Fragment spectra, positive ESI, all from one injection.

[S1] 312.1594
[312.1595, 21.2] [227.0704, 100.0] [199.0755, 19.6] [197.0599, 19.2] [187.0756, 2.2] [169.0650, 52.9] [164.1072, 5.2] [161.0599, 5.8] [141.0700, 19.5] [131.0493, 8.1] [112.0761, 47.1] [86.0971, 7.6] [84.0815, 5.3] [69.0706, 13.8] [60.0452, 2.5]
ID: Likely Piperettine, O=C(C=CC=CC=Cc1ccc2c(c1)OCO2)N1CCCCC1 (C19H21NO3, [M+H]+). Confidence 0.72. RT = 5.0 min.
Peak formulas, by exact mass: m/z 69.0706 C5H9+ | m/z 84.0815 C5H10N+ tetrahydropyridinium (piperidine type) | m/z 86.0971 C5H12N+ from *N1CCCCC1 | m/z 112.0761 C6H10NO+ from *C(=O)N1CCCCC1 | m/z 131.0493 C9H7O+ loss of C10H15NO2 | m/z 141.0700 C11H9+ loss of C8H13NO3 | m/z 161.0599 C10H9O2+ loss of C9H13NO | m/z 164.1072 C10H14NO+ from *C=CC=CC(=O)N1CCCCC1 | m/z 169.0650 C12H9O+ loss of C7H13NO2 | m/z 197.0599 C13H9O2+ loss of C6H13NO | m/z 199.0755 C13H11O2+ from *C=CC=CC=Cc1ccc2c(c1)OCO2 | m/z 227.0704 C14H11O3+ from *C(=O)C=CC=CC=Cc1ccc2c(c1)OCO2 | m/z 312.1595 precursor
Chance of each structure for C19H21NO3 [M+H]+: 72% Piperettine, O=C(C=CC=CC=Cc1ccc2c(c1)OCO2)N1CCCCC1 | 28% something else

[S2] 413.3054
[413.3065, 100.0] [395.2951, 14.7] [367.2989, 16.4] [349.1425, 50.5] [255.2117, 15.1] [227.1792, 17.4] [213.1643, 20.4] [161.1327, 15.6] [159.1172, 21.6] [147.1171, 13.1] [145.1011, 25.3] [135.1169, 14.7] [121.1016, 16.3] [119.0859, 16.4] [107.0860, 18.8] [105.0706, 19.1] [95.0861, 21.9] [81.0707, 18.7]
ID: Ion formula C27H41O3+; adduct and structure open. Class: Steroids and steroid derivatives. A better scan would help confirm this. Confidence 0.98. RT = 4.4 min.
Peak formulas, by exact mass: m/z 81.0707 C6H9+ | m/z 95.0861 C7H11+ | m/z 105.0706 C8H9+ | m/z 107.0860 C8H11+ | m/z 119.0859 C9H11+ | m/z 121.1016 C9H13+ | m/z 135.1169 C10H15+ | m/z 145.1011 C11H13+ | m/z 147.1171 C11H15+ | m/z 159.1172 C12H15+ | m/z 161.1327 C12H17+ | m/z 213.1643 C16H21+ | m/z 227.1792 C17H23+ loss of C10H18O3 | m/z 255.2117 C19H27+ loss of C8H14O3 | m/z 395.2951 C27H39O2+ loss of H2O | m/z 413.3065 precursor

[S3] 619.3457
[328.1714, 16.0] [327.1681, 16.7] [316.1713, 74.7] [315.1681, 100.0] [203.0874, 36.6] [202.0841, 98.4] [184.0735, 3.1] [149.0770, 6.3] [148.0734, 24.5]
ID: Likely Stercobilinogen, CCC1C(=O)NC(Cc2[nH]c(Cc3[nH]c(CC4NC(=O)C(C)C4CC)c(C)c3CCC(=O)O)c(CCC(=O)O)c2C)C1C (C33H48N4O6, [M+Na]+). Confidence 0.76. RT = 4.5 min.
Peak formulas, by exact mass: m/z 148.0734 C7H11NNaO+ | m/z 202.0841 C10H13NNaO2+ | m/z 316.1713 C22H22NO+ | m/z 328.1714 C23H22NO+
Chance of each structure for C33H48N4O6 [M+Na]+: 76% Stercobilinogen, CCC1C(=O)NC(Cc2[nH]c(Cc3[nH]c(CC4NC(=O)C(C)C4CC)c(C)c3CCC(=O)O)c(CCC(=O)O)c2C)C1C | 24% something else

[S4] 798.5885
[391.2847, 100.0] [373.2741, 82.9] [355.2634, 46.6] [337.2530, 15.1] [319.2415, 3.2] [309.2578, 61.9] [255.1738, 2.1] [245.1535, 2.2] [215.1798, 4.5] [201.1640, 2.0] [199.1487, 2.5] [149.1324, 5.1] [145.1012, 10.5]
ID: Likely 12-Ketolithocholic acid, CC(CCC(=O)O)C1CCC2C3CCC4CC(O)CCC4(C)C3CC(=O)C12C or a close isomer (C24H38O4, [2M+NH4]+). This ion alone may not settle the call. Confidence 0.76. RT = 4.6 min.
Peak formulas, by exact mass: m/z 145.1012 C11H13+ | m/z 149.1324 C11H17+ | m/z 215.1798 C16H23+ | m/z 309.2578 C23H33+ | m/z 337.2530 C24H33O+ | m/z 355.2634 C24H35O2+ | m/z 373.2741 C24H37O3+ | m/z 391.2847 C24H39O4+

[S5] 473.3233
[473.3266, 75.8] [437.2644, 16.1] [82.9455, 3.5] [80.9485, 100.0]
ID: Ion formula probably C27H46NaO5+. This ion alone may not settle the call. Some main peaks are unassigned, so the spectrum may be mixed. RT = 4.9 min

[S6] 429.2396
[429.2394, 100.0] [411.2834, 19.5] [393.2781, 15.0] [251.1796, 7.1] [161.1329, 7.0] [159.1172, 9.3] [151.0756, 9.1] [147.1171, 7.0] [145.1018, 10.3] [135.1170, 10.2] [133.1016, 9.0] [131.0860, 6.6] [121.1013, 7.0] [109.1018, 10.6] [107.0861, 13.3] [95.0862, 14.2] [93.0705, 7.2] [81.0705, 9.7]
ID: By mass alone: 161.1329 C12H17+, 159.1172 C12H15+, 147.1171 C11H15+, 145.1018 C11H13+, 135.1170 C10H15+, 133.1016 C10H13+, 131.0860 C10H11+, 121.1013 C9H13+, 109.1018 C8H13+, 107.0861 C8H11+, 95.0862 C7H11+, 93.0705 C7H9+, 81.0705 C6H9+. RT = 4.6 min

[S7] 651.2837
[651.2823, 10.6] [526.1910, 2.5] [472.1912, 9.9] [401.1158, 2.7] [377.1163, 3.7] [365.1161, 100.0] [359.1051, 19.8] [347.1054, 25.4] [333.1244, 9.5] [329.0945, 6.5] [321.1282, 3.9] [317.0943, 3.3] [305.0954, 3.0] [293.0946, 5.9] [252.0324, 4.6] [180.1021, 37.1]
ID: Candidate ion formulas, none certain: C40H40N2NaO5+ (93% of fragment height). RT = 4.4 min

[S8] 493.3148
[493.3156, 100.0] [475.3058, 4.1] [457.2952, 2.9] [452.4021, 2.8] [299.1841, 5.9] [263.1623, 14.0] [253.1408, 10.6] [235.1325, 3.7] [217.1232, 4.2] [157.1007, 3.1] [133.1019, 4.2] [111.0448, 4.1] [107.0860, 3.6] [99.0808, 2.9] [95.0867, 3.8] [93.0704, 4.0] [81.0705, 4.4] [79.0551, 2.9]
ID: Candidate ion formulas, none certain: C26H46NaO7+ (82% of fragment height). Precursor loses H2O to 475.3058, 2 H2O to 457.2952. By mass alone: 133.1019 C10H13+, 111.0448 C6H7O2+, 107.0860 C8H11+, 99.0808 C6H11O+, 93.0704 C7H9+, 81.0705 C6H9+, 79.0551 C6H7+. RT = 4.6 min

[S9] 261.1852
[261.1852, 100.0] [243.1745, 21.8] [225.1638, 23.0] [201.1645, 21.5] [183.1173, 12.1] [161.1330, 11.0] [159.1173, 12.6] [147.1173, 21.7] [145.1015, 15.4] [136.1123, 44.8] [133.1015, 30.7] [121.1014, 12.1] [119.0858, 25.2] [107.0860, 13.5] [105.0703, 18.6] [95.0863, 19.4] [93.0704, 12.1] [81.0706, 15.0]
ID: Ion formula C17H25O2+; adduct and structure open. Possibly formed in the source. Confidence 0.99. RT = 4.9 min.
Peak formulas, by exact mass: m/z 81.0706 C6H9+ loss of C11H16O2 | m/z 93.0704 C7H9+ loss of C10H16O2 | m/z 95.0863 C7H11+ loss of C10H14O2 | m/z 105.0703 C8H9+ loss of C9H16O2 | m/z 107.0860 C8H11+ loss of C9H14O2 | m/z 119.0858 C9H11+ loss of C8H14O2 | m/z 121.1014 C9H13+ loss of C8H12O2 | m/z 133.1015 C10H13+ loss of C7H12O2 | m/z 145.1015 C11H13+ loss of C6H12O2 | m/z 147.1173 C11H15+ loss of C6H10O2 | m/z 159.1173 C12H15+ loss of C5H10O2 | m/z 161.1330 C12H17+ loss of C5H8O2 | m/z 183.1173 C14H15+ loss of C3H10O2 | m/z 201.1645 C15H21+ loss of C2H4O2 | m/z 225.1638 C17H21+ loss of 2 H2O | m/z 243.1745 C17H23O+ loss of H2O | m/z 261.1852 precursor

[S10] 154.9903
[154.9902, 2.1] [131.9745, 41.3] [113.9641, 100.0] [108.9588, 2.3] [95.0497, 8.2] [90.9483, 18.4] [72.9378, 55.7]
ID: Likely inorganic or metal-containing ion. Confidence 0.80. RT = 4.8 min

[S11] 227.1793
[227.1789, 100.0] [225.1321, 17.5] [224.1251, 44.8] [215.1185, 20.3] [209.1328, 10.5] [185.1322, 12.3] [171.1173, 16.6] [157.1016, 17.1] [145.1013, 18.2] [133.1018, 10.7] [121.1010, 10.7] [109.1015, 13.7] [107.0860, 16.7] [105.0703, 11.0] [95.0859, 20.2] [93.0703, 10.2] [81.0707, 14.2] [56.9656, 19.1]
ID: Ion formula probably C17H23+. Confidence 0.65. RT = 4.6 min.
Peak formulas, by exact mass: m/z 81.0707 C6H9+ loss of C11H14 | m/z 93.0703 C7H9+ loss of C10H14 | m/z 95.0859 C7H11+ loss of C10H12 | m/z 105.0703 C8H9+ loss of C9H14 | m/z 107.0860 C8H11+ loss of C9H12 | m/z 109.1015 C8H13+ loss of C9H10 | m/z 121.1010 C9H13+ loss of C8H10 | m/z 133.1018 C10H13+ loss of C7H10 | m/z 145.1013 C11H13+ loss of C6H10 | m/z 157.1016 C12H13+ loss of C5H10 | m/z 171.1173 C13H15+ loss of C4H8 | m/z 185.1322 C14H17+ loss of C3H6 | m/z 227.1789 precursor

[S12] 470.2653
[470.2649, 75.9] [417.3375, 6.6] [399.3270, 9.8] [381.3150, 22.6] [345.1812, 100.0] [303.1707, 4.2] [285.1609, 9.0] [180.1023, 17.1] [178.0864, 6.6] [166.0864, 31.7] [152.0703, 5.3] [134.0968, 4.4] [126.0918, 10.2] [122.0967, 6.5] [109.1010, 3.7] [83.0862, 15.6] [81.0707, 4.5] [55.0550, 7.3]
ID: Candidate ion formulas, none certain: C26H36N3O5+ (77% of fragment height). By mass alone: 126.0918 C7H12NO+, 122.0967 C8H12N+, 83.0862 C6H11+, 55.0550 C4H7+. RT = 4.4 min

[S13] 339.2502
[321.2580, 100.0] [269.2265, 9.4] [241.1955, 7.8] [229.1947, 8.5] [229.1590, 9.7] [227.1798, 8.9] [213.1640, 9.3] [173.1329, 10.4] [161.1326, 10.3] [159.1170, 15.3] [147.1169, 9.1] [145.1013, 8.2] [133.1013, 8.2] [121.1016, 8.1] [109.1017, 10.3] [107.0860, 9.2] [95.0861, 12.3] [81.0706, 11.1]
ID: Ion formula probably C18H36NaO4+. This spectrum alone may not be enough to confirm it. RT = 4.6 min

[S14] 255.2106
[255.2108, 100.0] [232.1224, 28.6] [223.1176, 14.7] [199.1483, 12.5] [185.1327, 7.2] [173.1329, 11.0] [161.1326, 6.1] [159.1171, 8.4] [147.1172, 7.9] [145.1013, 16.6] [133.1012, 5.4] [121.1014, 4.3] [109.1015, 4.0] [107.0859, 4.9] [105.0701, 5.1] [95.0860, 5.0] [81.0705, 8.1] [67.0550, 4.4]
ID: Ion formula C19H27+; adduct and structure open. Confidence 0.96. RT = 4.7 min.
Peak formulas, by exact mass: m/z 67.0550 C5H7+ loss of C14H20 | m/z 81.0705 C6H9+ loss of C13H18 | m/z 95.0860 C7H11+ loss of C12H16 | m/z 105.0701 C8H9+ loss of C11H18 | m/z 107.0859 C8H11+ loss of C11H16 | m/z 109.1015 C8H13+ loss of C11H14 | m/z 121.1014 C9H13+ loss of C10H14 | m/z 133.1012 C10H13+ loss of C9H14 | m/z 145.1013 C11H13+ loss of C8H14 | m/z 147.1172 C11H15+ loss of C8H12 | m/z 159.1171 C12H15+ loss of C7H12 | m/z 161.1326 C12H17+ loss of C7H10 | m/z 173.1329 C13H17+ loss of C6H10 | m/z 185.1327 C14H17+ loss of C5H10 | m/z 199.1483 C15H19+ loss of C4H8 | m/z 255.2108 precursor

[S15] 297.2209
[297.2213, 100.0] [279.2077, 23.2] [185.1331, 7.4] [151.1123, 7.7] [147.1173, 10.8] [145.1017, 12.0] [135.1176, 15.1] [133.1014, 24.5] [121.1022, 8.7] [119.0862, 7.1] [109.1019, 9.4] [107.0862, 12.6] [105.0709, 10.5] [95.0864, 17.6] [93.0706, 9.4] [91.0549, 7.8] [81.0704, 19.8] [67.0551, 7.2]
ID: Ion formula probably C21H29O+. Confidence 0.77. RT = 4.6 min.
Peak formulas, by exact mass: m/z 67.0551 C5H7+ | m/z 81.0704 C6H9+ | m/z 91.0549 C7H7+ | m/z 93.0706 C7H9+ | m/z 95.0864 C7H11+ | m/z 105.0709 C8H9+ loss of C13H20O | m/z 107.0862 C8H11+ loss of C13H18O | m/z 109.1019 C8H13+ loss of C13H16O | m/z 119.0862 C9H11+ loss of C12H18O | m/z 121.1022 C9H13+ loss of C12H16O | m/z 133.1014 C10H13+ loss of C11H16O | m/z 135.1176 C10H15+ loss of C11H14O | m/z 145.1017 C11H13+ loss of C10H16O | m/z 147.1173 C11H15+ loss of C10H14O | m/z 151.1123 C10H15O+ loss of C11H14 | m/z 185.1331 C14H17+ loss of C7H12O | m/z 297.2213 precursor
Chance of each structure for C21H28O [M+H]+: 10% C#CC1(O)CCC2C3CC=C4C=CCCC4C3CCC21CC | 90% something else

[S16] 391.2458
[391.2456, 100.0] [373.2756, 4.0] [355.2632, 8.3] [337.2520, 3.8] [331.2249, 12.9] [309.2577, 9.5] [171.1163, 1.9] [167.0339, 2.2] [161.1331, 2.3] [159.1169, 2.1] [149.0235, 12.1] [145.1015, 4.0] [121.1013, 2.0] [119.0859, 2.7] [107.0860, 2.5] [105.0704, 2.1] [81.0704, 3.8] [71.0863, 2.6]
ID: Likely formula C21H36O5 ([M+Na]+, ion C21H36NaO5+). Confidence 0.75. RT = 4.8 min.
Peak formulas, by exact mass: m/z 71.0863 C5H11+ | m/z 81.0704 C6H9+ | m/z 105.0704 C8H9+ | m/z 107.0860 C8H11+ | m/z 119.0859 C9H11+ | m/z 121.1013 C9H13+ | m/z 145.1015 C11H13+ | m/z 149.0235 C8H5O3+ | m/z 159.1169 C12H15+ | m/z 161.1331 C12H17+ | m/z 167.0339 C8H7O4+ | m/z 331.2249 C19H32NaO3+ loss of C2H4O2 | m/z 391.2456 precursor

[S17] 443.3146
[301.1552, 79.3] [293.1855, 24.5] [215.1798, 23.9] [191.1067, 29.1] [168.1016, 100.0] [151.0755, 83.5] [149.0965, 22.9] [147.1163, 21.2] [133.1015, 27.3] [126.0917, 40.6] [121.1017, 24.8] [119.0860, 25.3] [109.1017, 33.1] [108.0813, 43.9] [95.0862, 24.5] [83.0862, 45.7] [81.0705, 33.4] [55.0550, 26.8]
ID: Ion formula probably C28H43O4+. A better scan would help confirm this. Confidence 0.83. RT = 4.5 min.
Peak formulas, by exact mass: m/z 55.0550 C4H7+ | m/z 81.0705 C6H9+ | m/z 83.0862 C6H11+ | m/z 95.0862 C7H11+ | m/z 109.1017 C8H13+ | m/z 119.0860 C9H11+ | m/z 121.1017 C9H13+ | m/z 133.1015 C10H13+ | m/z 149.0965 C10H13O+ | m/z 151.0755 C9H11O2+ | m/z 191.1067 C12H15O2+ | m/z 215.1798 C16H23+
Chance of each structure for C28H42O4 [M+H]+: 17% CC(=CCCC(C)=CCCC1(C)CCc2cc(O)c(C)c(C)c2O1)CCC=C(CO)CO | 12% CC(=CCCC(C)=CCCC1(C)CCc2c(C)c(O)cc(C)c2O1)CCC=C(CO)CO | 3% COc1cc(C)c2c(c1)CCC(C)(CCC=C(C)CCC=C(C)CCCC(C)C(=O)O)O2 | 68% something else

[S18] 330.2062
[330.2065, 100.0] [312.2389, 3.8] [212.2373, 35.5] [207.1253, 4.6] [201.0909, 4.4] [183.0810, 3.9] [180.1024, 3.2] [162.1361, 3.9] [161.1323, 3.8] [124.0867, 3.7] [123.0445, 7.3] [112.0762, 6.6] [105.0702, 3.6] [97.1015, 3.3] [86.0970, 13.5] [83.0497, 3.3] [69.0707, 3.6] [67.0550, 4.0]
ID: By mass alone: 161.1323 C12H17+, 124.0867 C6H10N3+, 123.0445 C7H7O2+, 112.0762 C6H10NO+, 105.0702 C8H9+, 97.1015 C7H13+, 86.0970 C5H12N+, 83.0497 C5H7O+, 69.0707 C5H9+, 67.0550 C5H7+. RT = 4.5 min

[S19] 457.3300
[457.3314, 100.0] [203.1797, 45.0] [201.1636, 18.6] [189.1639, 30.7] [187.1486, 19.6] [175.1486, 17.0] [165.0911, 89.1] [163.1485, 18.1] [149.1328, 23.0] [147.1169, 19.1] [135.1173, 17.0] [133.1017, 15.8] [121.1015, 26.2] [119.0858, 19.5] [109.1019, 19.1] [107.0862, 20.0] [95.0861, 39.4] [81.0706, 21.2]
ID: Ion formula probably C29H45O4+. Confidence 0.53. RT = 4.7 min.
Peak formulas, by exact mass: m/z 81.0706 C6H9+ | m/z 95.0861 C7H11+ | m/z 107.0862 C8H11+ | m/z 109.1019 C8H13+ | m/z 119.0858 C9H11+ | m/z 121.1015 C9H13+ | m/z 133.1017 C10H13+ | m/z 135.1173 C10H15+ | m/z 147.1169 C11H15+ | m/z 149.1328 C11H17+ | m/z 163.1485 C12H19+ | m/z 165.0911 C10H13O2+ | m/z 175.1486 C13H19+ | m/z 187.1486 C14H19+ | m/z 189.1639 C14H21+ | m/z 201.1636 C15H21+ | m/z 203.1797 C15H23+ | m/z 457.3314 precursor

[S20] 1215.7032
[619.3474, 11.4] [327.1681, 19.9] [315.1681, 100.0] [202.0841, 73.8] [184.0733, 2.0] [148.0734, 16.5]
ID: Ion formula probably C66H96N8NaO12+. Confidence 0.88. RT = 4.4 min.
Peak formulas, by exact mass: m/z 148.0734 C7H11NNaO+
Chance of each structure for C33H48N4O6 [2M+Na]+: 30% Stercobilinogen, CCC1C(=O)NC(Cc2[nH]c(Cc3[nH]c(CC4NC(=O)C(C)C4CC)c(C)c3CCC(=O)O)c(CCC(=O)O)c2C)C1C | 70% something else

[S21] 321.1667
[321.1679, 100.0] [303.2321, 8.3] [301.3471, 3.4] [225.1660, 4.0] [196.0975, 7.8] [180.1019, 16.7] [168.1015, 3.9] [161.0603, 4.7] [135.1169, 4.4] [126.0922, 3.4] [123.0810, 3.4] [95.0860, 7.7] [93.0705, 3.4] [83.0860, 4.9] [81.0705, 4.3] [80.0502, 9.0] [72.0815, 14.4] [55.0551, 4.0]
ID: By mass alone: 135.1169 C10H15+, 126.0922 C7H12NO+, 123.0810 C8H11O+, 95.0860 C7H11+, 93.0705 C7H9+, 83.0860 C6H11+, 81.0705 C6H9+, 80.0502 C5H6N+, 72.0815 C4H10N+, 55.0551 C4H7+. RT = 4.4 min

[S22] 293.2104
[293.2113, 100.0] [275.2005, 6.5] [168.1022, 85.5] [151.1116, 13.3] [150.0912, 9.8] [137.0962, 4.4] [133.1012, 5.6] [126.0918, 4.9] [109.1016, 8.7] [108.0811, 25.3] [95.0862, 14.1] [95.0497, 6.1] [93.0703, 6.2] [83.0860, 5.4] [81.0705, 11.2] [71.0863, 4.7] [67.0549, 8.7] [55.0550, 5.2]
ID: Ion formula C18H29O3+; adduct and structure open. RT = 5.0 min

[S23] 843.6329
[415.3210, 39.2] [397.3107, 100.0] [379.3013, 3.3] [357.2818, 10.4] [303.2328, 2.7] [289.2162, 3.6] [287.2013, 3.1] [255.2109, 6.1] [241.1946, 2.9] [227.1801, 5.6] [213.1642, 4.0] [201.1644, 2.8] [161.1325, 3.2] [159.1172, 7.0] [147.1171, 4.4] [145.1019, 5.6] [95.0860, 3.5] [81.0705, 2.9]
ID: By mass alone: 159.1172 C12H15+, 145.1019 C11H13+. RT = 4.9 min

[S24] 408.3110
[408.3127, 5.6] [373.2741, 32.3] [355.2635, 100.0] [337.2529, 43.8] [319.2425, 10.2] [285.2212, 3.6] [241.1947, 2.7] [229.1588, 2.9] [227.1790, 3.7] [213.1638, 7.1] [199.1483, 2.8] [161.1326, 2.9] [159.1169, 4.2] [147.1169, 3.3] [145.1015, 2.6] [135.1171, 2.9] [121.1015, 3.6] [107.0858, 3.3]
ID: Tentatively 7alpha-hydroxy-3-oxo-5beta-cholan-24-oate, CC(CCC(=O)O)C1CCC2C3C(O)CC4CC(=O)CCC4(C)C3CCC12C or a related isomer (C24H38O4, [M+NH4]+). Confidence 0.68. RT = 5.0 min.
Peak formulas, by exact mass: m/z 159.1169 C12H15+ | m/z 213.1638 C16H21+ loss of C8H21NO4 | m/z 319.2425 C24H31+ loss of H11NO4 | m/z 337.2529 C24H33O+ loss of H9NO3 | m/z 355.2635 C24H35O2+ loss of 2 H2O + NH3 | m/z 373.2741 C24H37O3+ loss of H2O + NH3 | m/z 408.3127 precursor
Chance of each structure for C24H38O4 [M+NH4]+: 30% Apocholic acid, CC(CCC(=O)O)C1CCC2=C3CCC4CC(O)CCC4(C)C3CC(O)C21C | 12% 7alpha-hydroxy-3-oxo-5beta-cholan-24-oate, CC(CCC(=O)O)C1CCC2C3C(O)CC4CC(=O)CCC4(C)C3CCC12C | 58% something else

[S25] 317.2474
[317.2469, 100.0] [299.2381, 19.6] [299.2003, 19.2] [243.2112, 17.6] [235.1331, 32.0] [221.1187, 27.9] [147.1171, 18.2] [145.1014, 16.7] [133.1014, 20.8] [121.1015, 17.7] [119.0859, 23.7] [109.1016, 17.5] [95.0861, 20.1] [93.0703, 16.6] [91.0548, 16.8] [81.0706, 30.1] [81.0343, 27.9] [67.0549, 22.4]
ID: Ion formula C21H33O2+; adduct and structure open. Confidence 1.00. RT = 4.8 min.
Peak formulas, by exact mass: m/z 67.0549 C5H7+ | m/z 81.0343 C5H5O+ | m/z 81.0706 C6H9+ | m/z 91.0548 C7H7+ | m/z 93.0703 C7H9+ | m/z 95.0861 C7H11+ | m/z 109.1016 C8H13+ | m/z 119.0859 C9H11+ loss of C12H22O2 | m/z 121.1015 C9H13+ loss of C12H20O2 | m/z 133.1014 C10H13+ loss of C11H20O2 | m/z 145.1014 C11H13+ loss of C10H20O2 | m/z 147.1171 C11H15+ loss of C10H18O2 | m/z 243.2112 C18H27+ loss of C3H6O2 | m/z 299.2381 C21H31O+ loss of H2O | m/z 317.2469 precursor
Chance of each structure for C21H32O2 [M+H]+: 5% 5beta-pregnan-3,20-dione, CC(=O)C1CCC2C3CCC4CC(=O)CCC4(C)C3CCC12C | 5% pregn-20-yne-3,17-diol, (3alpha,5beta,17alpha)-, C#CC1(O)CCC2C3CCC4CC(O)CCC4(C)C3CCC21C | 90% something else

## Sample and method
Source: Homo sapiens
MS platform: Q Exactive
Clinical group: rheumatoid arthritis
Method: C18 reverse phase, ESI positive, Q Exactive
Treatment: anti-inflammatory diet
Material: feces
Extract: methanol-water (1:1)
Time: visit T1
Dataset: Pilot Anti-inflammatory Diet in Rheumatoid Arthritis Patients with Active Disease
